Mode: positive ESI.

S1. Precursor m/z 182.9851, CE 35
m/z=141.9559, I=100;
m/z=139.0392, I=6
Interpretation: Likely inorganic or metal-containing ion. Retention 32.4 min.

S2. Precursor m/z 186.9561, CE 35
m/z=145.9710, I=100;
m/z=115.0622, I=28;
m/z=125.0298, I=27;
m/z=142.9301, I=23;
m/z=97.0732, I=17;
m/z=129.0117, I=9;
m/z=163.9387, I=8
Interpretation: Likely inorganic or metal-containing ion. A better scan would help confirm this. Retention 32.2 min.

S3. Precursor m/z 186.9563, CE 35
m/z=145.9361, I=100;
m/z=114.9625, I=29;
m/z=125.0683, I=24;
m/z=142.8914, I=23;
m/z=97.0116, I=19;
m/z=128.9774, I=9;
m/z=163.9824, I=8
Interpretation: Likely inorganic or metal-containing ion. Retention 32.3 min.

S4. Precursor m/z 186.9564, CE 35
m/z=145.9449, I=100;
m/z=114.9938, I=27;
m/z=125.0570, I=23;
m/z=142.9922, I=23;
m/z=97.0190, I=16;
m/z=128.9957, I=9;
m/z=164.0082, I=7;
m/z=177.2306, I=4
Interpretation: Likely inorganic or metal-containing ion. A better scan would help confirm this. Retention 32.1 min.

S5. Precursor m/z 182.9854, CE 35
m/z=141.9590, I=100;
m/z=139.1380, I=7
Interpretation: Likely inorganic or metal-containing ion. Retention 32.6 min.

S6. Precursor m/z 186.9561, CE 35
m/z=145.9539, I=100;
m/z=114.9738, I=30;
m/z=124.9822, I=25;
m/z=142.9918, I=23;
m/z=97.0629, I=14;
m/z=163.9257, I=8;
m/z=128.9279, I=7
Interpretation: Likely inorganic or metal-containing ion. Retention 32.3 min.

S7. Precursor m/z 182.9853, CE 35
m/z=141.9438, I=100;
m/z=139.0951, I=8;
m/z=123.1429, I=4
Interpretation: Likely inorganic or metal-containing ion. Retention 32.5 min.

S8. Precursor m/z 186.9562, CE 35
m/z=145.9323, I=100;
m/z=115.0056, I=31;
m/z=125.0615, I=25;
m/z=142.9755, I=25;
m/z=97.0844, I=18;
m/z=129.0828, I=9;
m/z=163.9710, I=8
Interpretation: Likely inorganic or metal-containing ion. A better scan would help confirm this. Retention 32.2 min.

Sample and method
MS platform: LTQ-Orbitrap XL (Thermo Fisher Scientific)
Run details: blank or medium control
Data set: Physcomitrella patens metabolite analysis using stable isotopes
